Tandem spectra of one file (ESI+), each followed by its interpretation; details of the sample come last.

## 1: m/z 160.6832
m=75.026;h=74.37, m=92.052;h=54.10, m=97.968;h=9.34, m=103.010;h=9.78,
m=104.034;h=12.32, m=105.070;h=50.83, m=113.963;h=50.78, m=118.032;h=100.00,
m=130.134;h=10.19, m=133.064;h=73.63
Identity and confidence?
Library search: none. No confident formula. Retention 8.3 min.

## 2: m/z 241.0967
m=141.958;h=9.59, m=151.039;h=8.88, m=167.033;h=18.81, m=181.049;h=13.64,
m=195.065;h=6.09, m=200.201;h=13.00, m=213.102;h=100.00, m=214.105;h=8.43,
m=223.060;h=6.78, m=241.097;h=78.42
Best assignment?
Tentative composition C14H13N2O2+. Retention 8.3 min.

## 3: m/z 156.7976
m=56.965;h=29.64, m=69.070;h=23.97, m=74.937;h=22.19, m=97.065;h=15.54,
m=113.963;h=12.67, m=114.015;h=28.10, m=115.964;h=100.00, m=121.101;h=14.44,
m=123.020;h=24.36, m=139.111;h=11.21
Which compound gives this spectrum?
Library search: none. No confident formula. Retention 8.3 min.

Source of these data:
Listed for the study as a whole: Aspergillaceae sp., Meruliaceae sp.
Acquired on: Q Exactive Plus
Material: unwetted wood shavings
Extract: 50/50 methanol/water
Project: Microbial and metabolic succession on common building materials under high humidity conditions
